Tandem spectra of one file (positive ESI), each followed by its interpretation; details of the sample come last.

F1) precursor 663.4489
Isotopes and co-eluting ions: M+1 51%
strong (>30%): 327.0747 [C18H16O4P+] 383.1353 439.1996 [C26H32O4P+] 495.2616 [C30H40O4P+]
medium (5-30%): 105.0668 113.1290 123.0153 239.1477 251.0430 307.1045
weak (<5%): 143.0682 147.1138 165.0907 170.0900 281.2513 307.0680 363.1607 384.1491 386.2202 498.0915 647.4171
Interpretation: The ion is C42H64O4P+. Likely class: Organic phosphoric acids and derivatives. Eluted at 0.1 min. Collision energy 51.

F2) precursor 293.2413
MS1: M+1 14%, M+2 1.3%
strong (>30%): 160.1312 [C8H18NO2+]
medium (5-30%): 142.1212 [C8H16NO+]
weak (<5%): 102.0899 157.0946 161.1363 223.9755 293.2398 [precursor]
Interpretation: Tentatively Edetol, CC(O)CN(CCN(CC(C)O)CC(C)O)CC(C)O (C14H32N2O4, [M+H]+). The call may need more than this one scan. Eluted at 0.1 min. Collision energy 21.
Chance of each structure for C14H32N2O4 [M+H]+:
- 61% Edetol, CC(O)CN(CCN(CC(C)O)CC(C)O)CC(C)O
- 39% none of these

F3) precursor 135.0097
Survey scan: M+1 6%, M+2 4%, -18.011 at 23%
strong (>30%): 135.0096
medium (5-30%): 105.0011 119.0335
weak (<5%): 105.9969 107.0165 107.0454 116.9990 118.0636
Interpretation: Mass differences fit H2O to 116.9990. Formula: undetermined. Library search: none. Eluted at 0.1 min. Collision energy 8.

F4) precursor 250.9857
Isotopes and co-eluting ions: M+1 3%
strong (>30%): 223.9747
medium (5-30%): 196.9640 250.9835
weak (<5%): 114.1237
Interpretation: Reads as inorganic or metal-containing ion. This scan alone may not settle the call. Eluted at 0.1 min. Collision energy 18.

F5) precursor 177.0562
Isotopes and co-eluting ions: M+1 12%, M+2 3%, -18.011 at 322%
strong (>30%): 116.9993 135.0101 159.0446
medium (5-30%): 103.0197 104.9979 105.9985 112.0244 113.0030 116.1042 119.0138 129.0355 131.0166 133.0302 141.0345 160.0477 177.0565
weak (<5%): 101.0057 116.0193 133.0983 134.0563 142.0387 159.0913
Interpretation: Reads as aluminium adduct ion (AlC5H12NO4+). Eluted at 0.1 min. Collision energy 11.7.

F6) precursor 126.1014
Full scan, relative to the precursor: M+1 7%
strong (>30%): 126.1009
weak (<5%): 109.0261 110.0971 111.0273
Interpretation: Best ion formula, uncertain: C6H12N3+. Eluted at 0.2 min. Collision energy 8.

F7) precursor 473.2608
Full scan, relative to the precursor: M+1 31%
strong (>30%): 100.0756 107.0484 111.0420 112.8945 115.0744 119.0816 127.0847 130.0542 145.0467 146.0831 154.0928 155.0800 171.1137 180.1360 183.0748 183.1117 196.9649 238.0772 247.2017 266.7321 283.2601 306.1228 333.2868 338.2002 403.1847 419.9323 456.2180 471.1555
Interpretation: Small ions: 155.0800 C7H11N2O2+, 115.0744 C6H11O2+, 107.0484 C7H7O+. Formula: undetermined. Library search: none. Eluted at 0.2 min. Collision energy 35.4.

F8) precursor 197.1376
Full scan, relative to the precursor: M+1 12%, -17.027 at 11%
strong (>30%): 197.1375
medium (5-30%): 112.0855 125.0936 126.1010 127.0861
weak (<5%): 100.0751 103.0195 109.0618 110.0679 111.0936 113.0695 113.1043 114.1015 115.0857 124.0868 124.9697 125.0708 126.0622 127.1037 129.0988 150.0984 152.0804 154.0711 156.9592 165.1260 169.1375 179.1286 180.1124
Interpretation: Mass differences fit C2H7N to 152.0804. Formula candidates: C9H17N4O+ (47% of fragment height). If right, neutral C9H16N4O, [M+H]+. Assuming C9H17N4O+: peaks explained: 152.0804 C7H10N3O+, 127.0861 C6H11N2O+, 126.1010 C6H12N3+, 115.0857 C5H11N2O+, 114.1015 C5H12N3+, 113.0695 C5H9N2O+, 112.0855 C5H10N3+, 100.0751 C5H10NO+. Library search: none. Eluted at 0.2 min. Collision energy 13.

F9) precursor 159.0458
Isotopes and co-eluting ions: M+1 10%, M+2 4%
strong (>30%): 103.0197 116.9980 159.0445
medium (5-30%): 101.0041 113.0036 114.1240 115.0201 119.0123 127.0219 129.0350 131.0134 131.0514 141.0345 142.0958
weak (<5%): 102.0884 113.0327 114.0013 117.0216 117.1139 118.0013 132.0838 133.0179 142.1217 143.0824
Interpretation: Mass differences fit C2H4 to 131.0134, CH2O to 129.0350, C3H6 to 116.9980, C2H6O to 113.0036. Formula: undetermined. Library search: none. Eluted at 0.3 min. Collision energy 10.

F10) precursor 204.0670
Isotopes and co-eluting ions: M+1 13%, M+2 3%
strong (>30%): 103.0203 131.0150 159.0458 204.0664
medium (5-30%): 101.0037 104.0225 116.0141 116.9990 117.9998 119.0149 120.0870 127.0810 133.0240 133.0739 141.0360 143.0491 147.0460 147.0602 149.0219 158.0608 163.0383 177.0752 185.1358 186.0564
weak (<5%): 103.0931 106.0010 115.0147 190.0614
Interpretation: Mass differences fit H2O to 186.0564, CH3NO to 159.0458. Formula candidates: C8H14NO3S+ (53% of fragment height). Assuming C8H14NO3S+: assigned ions: 186.0564 C8H12NO2S+, 159.0458 C7H11O2S+, 147.0460 C6H11O2S+, 141.0360 C7H9OS+, 131.0150 C5H7O2S+, 119.0149 C4H7O2S+, 116.9990 C4H5O2S+, 103.0203 C4H7OS+, 101.0037 C4H5OS+. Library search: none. Eluted at 0.4 min. Collision energy 14.

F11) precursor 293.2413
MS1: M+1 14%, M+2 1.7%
strong (>30%): 160.1313 [C8H18NO2+]
medium (5-30%): 142.1203 [C8H16NO+]
weak (<5%): 102.0892 113.0671 161.1351 223.9753 259.1039 267.1341
Interpretation: Tentatively Edetol, CC(O)CN(CCN(CC(C)O)CC(C)O)CC(C)O (C14H32N2O4, [M+H]+). The call may need more than this one scan. Eluted at 0.4 min. Collision energy 21.
Chance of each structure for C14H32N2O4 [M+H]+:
- 61% Edetol, CC(O)CN(CCN(CC(C)O)CC(C)O)CC(C)O
- 39% none of these

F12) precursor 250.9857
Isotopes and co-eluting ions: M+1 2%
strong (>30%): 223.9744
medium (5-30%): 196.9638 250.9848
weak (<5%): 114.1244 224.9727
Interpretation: Reads as inorganic or metal-containing ion. This scan alone may not settle the call. Eluted at 0.5 min. Collision energy 18.

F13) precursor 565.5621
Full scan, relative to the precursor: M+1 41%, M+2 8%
strong (>30%): 282.2763 [C18H36NO+] 310.3071 [C20H40NO+]
medium (5-30%): 281.2913 309.3217 311.3104
weak (<5%): 100.0750 120.9926 121.0303 123.1139 126.0781 129.1009 146.0807 167.0791 181.1183 212.1337 214.9996 266.1031 283.2789 299.3001 392.1851
Interpretation: Likely N-[2-(hexadecanoylamino)ethyl]octadecanamide, CCCCCCCCCCCCCCCCCC(=O)NCCNC(=O)CCCCCCCCCCCCCCC or a close isomer (C36H72N2O2, [M+H]+). Eluted at 0.5 min. Collision energy 43.
Chance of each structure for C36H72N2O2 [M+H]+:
- 71% N-[2-(hexadecanoylamino)ethyl]octadecanamide, CCCCCCCCCCCCCCCCCC(=O)NCCNC(=O)CCCCCCCCCCCCCCC
- 29% none of these

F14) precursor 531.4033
strong (>30%): 104.9990 [C3H5O2S+]
medium (5-30%): 112.8928 119.0838 [C9H11+] 143.0150 [C6H7O2S+]
weak (<5%): 100.0756 101.0062 101.0845 111.1151 115.0856 117.0674 123.1118 139.0742 140.0781 143.0783 147.0817 156.1096 159.0096 159.0480 160.0504 176.0921 228.1714 233.1860 251.0824 266.1920 284.2036 284.2624 338.3409 446.2786
Interpretation: Best ion formula, uncertain: C30H59O5S+. Eluted at 0.5 min. Collision energy 40.
Chance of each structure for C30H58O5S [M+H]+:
- 38% Didodecyl 3,3'-sulphinylbispropionate, CCCCCCCCCCCCOC(=O)CC[S+]([O-])CCC(=O)OCCCCCCCCCCCC
- 62% none of these

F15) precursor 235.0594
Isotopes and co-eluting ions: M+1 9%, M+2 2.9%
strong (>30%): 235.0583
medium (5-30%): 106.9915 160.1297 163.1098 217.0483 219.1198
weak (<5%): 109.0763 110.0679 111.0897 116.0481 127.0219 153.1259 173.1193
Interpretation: Mass differences fit H2O to 217.0483. Small ions: 116.0481 C8H6N+. Formula: undetermined. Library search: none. Eluted at 0.6 min. Collision energy 16.

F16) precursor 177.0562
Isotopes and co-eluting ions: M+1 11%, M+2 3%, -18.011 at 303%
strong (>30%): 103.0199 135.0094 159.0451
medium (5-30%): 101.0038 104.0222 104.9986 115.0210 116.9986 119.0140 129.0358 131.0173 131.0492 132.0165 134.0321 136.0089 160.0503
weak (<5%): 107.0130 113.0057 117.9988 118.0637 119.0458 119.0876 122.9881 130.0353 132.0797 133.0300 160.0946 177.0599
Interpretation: Reads as aluminium adduct ion (AlC5H12NO4+). Eluted at 0.6 min. Collision energy 11.7.

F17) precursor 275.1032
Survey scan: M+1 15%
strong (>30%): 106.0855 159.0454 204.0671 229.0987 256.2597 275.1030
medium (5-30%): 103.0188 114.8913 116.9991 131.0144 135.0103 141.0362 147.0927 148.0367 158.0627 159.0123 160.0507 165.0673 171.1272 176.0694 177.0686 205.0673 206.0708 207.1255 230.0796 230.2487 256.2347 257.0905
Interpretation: Mass differences fit CH2O2 to 229.0987. Formula candidates: C11H19N2O4S+ (60% of fragment height). If right, neutral C11H18N2O4S, [M+H]+. Assuming C11H19N2O4S+: assigned ions: 229.0987 C10H17N2O2S+, 204.0671 C8H14NO3S+, 176.0694 C10H10NO2+, 165.0673 C5H13N2O2S+, 159.0454 C7H11O2S+, 158.0627 C7H12NOS+, 147.0927 C6H15N2S+, 141.0362 C7H9OS+, 135.0103 C4H7O3S+, 131.0144 C5H7O2S+, 116.9991 C4H5O2S+, 106.0855 C4H12NO2+. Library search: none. Eluted at 0.7 min. Collision energy 20.

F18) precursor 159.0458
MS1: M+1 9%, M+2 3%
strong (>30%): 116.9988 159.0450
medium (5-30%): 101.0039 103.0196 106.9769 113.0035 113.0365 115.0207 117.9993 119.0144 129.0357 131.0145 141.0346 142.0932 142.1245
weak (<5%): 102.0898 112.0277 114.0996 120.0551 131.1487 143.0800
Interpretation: Mass differences fit C2H4 to 131.0145, CH2O to 129.0357, C3H6 to 116.9988, C2H6O to 113.0035. Formula: undetermined. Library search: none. Eluted at 0.7 min. Collision energy 10.

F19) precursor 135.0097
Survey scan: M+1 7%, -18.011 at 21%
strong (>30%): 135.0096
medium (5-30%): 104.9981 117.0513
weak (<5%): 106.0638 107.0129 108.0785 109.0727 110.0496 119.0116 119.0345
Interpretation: Mass differences fit CH2O to 104.9981. Formula: undetermined. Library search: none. Eluted at 0.7 min. Collision energy 8.

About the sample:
Species: Homo sapiens
Instrument: Agilent 6550 QTOF
Method: HILIC positive mode
Clinical group: unexplained infertility
Material: follicular fluid
Sample: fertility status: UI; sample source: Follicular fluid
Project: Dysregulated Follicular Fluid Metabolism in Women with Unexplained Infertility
